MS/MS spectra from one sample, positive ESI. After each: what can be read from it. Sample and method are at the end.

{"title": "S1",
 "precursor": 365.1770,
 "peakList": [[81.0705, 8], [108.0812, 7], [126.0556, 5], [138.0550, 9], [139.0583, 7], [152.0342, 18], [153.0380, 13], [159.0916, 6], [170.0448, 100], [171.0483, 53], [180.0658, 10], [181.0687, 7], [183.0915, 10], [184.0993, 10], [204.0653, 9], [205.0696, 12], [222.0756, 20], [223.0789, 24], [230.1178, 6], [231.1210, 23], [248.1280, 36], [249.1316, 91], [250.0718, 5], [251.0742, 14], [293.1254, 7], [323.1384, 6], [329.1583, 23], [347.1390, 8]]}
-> Small ions: 159.0916 C10H11N2+, 138.0550 C7H8NO2+, 126.0556 C6H8NO2+, 108.0812 C7H10N+, 81.0705 C6H9+. No confident formula. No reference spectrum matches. Eluted at 15.1 min.

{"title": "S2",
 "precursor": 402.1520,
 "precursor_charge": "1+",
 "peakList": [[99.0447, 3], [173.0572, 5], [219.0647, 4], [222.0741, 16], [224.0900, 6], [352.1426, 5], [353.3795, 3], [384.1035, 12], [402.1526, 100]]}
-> Tentative composition C19H25NNaO7+. This ion alone may not settle the call. Estimated probability 0.68. Eluted at 14.8 min.
Peaks:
402.1526: C19H25NNaO7+ precursor
224.0900: C9H15NNaO4+
222.0741: C9H13NNaO4+
219.0647: C12H11O4+
173.0572: C9H10NaO2+
99.0447: C5H7O2+

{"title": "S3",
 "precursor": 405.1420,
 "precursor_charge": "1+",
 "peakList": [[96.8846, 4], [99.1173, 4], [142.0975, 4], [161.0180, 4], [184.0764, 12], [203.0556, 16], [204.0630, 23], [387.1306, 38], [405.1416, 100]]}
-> Small ions: 142.0975 C6H12N3O+, 99.1173 C7H15+. No confident formula. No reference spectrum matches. Eluted at 15.1 min.

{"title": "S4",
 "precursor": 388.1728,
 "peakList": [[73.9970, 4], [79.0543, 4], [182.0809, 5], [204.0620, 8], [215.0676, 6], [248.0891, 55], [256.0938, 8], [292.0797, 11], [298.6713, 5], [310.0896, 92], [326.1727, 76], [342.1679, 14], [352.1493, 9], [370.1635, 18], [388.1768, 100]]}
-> Mass differences fit H2O to 370.1635, CH2O2 to 342.1679. No confident formula. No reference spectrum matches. Eluted at 15.0 min.

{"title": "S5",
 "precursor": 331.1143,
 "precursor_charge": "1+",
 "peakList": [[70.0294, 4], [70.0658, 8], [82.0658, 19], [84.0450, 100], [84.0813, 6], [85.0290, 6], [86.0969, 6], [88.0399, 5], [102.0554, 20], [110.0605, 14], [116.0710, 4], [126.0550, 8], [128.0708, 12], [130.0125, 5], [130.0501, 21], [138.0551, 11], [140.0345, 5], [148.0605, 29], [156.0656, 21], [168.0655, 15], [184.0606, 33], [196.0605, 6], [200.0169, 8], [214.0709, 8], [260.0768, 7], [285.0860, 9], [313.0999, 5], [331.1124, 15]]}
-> Tentative composition C13H19N2O8+. Class: Carboxylic acids and derivatives. Estimated probability 0.59. Eluted at 15.6 min.
Peaks:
331.1124: C13H19N2O8+ precursor
260.0768: C10H14NO7+ (C3H5NO lost)
214.0709: C9H12NO5+
196.0605: C9H10NO4+
184.0606: C8H10NO4+
168.0655: C8H10NO3+
156.0656: C7H10NO3+
148.0605: C5H10NO4+
140.0345: C6H6NO3+
138.0551: C7H8NO2+
130.0501: C5H8NO3+
128.0708: C6H10NO2+
126.0550: C6H8NO2+
116.0710: C5H10NO2+
110.0605: C6H8NO+
102.0554: C4H8NO2+
88.0399: C3H6NO2+
86.0969: C5H12N+
85.0290: C4H5O2+
84.0813: C5H10N+
84.0450: C4H6NO+
82.0658: C5H8N+
70.0658: C4H8N+
70.0294: C3H4NO+

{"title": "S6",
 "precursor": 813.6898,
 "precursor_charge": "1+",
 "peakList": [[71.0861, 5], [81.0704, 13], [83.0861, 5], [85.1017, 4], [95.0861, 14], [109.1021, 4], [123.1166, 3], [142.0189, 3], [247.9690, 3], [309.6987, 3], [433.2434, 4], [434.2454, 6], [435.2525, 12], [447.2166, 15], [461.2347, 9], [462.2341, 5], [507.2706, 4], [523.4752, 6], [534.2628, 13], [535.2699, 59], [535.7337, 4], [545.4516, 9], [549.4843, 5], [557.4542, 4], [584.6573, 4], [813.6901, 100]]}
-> Small ions: 123.1166 C9H15+, 95.0861 C7H11+, 85.1017 C6H13+, 83.0861 C6H11+, 81.0704 C6H9+, 71.0861 C5H11+. No confident formula. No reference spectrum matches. Eluted at 15.2 min.

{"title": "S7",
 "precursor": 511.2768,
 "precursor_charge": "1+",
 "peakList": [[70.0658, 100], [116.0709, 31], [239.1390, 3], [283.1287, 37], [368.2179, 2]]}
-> Likely formula C24H38N4O8 ([M+H]+, ion C24H39N4O8+). This scan alone may not settle the call. Estimated probability 0.85. Eluted at 15.5 min.
Peaks:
283.1287: C13H19N2O5+
116.0709: C5H10NO2+
70.0658: C4H8N+

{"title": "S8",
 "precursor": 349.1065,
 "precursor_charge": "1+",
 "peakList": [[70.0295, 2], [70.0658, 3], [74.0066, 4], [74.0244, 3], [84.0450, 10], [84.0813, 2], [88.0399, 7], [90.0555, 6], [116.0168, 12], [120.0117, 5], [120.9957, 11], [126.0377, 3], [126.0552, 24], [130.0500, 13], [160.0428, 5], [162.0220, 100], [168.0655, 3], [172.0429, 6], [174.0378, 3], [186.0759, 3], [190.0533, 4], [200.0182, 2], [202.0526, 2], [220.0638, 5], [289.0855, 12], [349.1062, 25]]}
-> Mass differences fit C2H4O2 to 289.0855. Candidate ion formulas, none certain: C13H21N2O7S+ 0.69. The first would be C13H20N2O7S as [M+H]+. Under C13H21N2O7S+: main product ions: 289.0855 C11H17N2O5S+, 220.0638 C8H14NO4S+, 172.0429 C7H10NO2S+, 162.0220 C5H8NO3S+, 160.0428 C6H10NO2S+, 130.0500 C5H8NO3+, 126.0552 C6H8NO2+, 120.9957 C3H5O3S+, 120.0117 C3H6NO2S+, 116.0168 C4H6NOS+, 90.0555 C3H8NO2+, 88.0399 C3H6NO2+, 84.0450 C4H6NO+, 74.0066 C2H4NS+. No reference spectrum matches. Eluted at 15.6 min.

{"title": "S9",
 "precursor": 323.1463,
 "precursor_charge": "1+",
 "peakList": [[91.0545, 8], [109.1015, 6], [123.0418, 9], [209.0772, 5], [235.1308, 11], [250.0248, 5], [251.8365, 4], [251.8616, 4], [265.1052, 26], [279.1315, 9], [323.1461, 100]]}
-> Tentative composition C15H24NaO6+. Estimated probability 0.89. Eluted at 15.1 min.
Peaks:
323.1461: C15H24NaO6+ precursor
265.1052: C12H18NaO5+ (C3H6O lost)
235.1308: C12H20NaO3+ (C3H4O3 lost)
123.0418: C5H8NaO2+
109.1015: C8H13+
91.0545: C7H7+

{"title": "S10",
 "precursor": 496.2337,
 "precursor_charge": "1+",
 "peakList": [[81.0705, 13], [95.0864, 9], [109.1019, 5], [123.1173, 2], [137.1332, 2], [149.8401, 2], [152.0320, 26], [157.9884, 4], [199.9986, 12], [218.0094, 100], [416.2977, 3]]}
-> Candidate ion formulas, none certain: C28H34NO7+ 0.81. The first would be C28H33NO7 as [M+H]+. Under C28H34NO7+: main product ions: 109.1019 C8H13+, 95.0864 C7H11+, 81.0705 C6H9+. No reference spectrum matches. Eluted at 15.1 min.

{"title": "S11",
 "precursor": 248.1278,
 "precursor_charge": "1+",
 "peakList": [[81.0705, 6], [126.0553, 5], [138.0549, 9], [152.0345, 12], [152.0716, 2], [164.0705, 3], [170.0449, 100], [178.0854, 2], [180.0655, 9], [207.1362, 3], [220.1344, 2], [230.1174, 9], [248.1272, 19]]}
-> The ion is C14H18NO3+. Much of the strong signal is not assigned to this ion. Eluted at 15.3 min.

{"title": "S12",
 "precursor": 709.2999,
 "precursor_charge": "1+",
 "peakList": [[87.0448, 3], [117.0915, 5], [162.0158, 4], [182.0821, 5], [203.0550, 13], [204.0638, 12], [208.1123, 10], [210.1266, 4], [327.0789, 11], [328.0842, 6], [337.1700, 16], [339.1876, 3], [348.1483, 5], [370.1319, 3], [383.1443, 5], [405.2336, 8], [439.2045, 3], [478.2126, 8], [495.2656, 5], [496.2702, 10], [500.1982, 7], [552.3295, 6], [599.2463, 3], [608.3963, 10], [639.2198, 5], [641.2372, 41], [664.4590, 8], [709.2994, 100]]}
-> Mass differences fit C5H8 to 641.2372. Small ions: 117.0915 C6H13O2+, 87.0448 C4H7O2+. Candidate ion formulas, none certain: C34H49N2O12S+ 0.21. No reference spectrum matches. Eluted at 14.9 min.

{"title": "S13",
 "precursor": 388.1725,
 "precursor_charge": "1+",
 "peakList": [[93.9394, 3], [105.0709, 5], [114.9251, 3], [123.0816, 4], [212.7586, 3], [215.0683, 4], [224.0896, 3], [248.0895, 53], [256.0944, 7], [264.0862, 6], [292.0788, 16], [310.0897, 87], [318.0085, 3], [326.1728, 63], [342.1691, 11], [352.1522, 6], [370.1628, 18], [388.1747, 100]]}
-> Likely formula C19H27NO6 ([M+Na]+, ion C19H27NNaO6+). Estimated probability 0.97. Eluted at 15.4 min.
Peaks:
388.1747: C19H27NNaO6+ precursor
370.1628: C19H25NNaO5+ (H2O lost)
342.1691: C18H25NNaO4+ (CH2O2 lost)
326.1728: C18H25NNaO3+ (CH2O3 lost)
292.0788: C12H15NNaO6+ (C7H12 lost)
264.0862: C13H14NO5+
256.0944: C13H15NNaO3+
248.0895: C11H15NNaO4+
215.0683: C11H12NaO3+
123.0816: C8H11O+
105.0709: C8H9+
Possible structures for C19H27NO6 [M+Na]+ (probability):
Harzianic acid, CCCC=CC=CC(O)=C1C(=O)C(CC(O)(C(=O)O)C(C)C)N(C)C1=O, p=0.44
CCCC=CC=CC(O)=C1C(=O)NC(CC(O)(C(=O)O)C(C)CC)C1=O (in silico), p=0.03
none of these, p=0.53

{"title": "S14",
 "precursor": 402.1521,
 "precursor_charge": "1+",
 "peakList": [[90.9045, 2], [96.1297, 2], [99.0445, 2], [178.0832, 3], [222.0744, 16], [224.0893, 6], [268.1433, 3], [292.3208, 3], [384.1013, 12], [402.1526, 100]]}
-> Likely formula C19H25NO7 ([M+Na]+, ion C19H25NNaO7+). This ion alone may not settle the call. Estimated probability 0.73. Eluted at 15.1 min.
Peaks:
402.1526: C19H25NNaO7+ precursor
268.1433: C16H21NaO2+•
224.0893: C9H15NNaO4+
222.0744: C9H13NNaO4+
178.0832: C8H13NNaO2+
99.0445: C5H7O2+

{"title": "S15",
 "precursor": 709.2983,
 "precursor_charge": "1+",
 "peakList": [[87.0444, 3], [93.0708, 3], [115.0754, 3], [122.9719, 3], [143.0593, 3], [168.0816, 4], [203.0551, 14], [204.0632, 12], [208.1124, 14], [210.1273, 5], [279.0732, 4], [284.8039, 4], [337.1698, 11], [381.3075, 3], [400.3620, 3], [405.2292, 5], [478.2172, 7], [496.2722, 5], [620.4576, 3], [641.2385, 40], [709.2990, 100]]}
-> Mass differences fit C5H8 to 641.2385. Small ions: 168.0816 C12H10N+, 115.0754 C6H11O2+, 87.0444 C4H7O2+. No confident formula. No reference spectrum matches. Eluted at 15.4 min.

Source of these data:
Organism: Streptomyces pratensis
Mass spectrometer: Q Exactive
Sample: genotype: wild type; medium: SY; extract: PBS
Dataset: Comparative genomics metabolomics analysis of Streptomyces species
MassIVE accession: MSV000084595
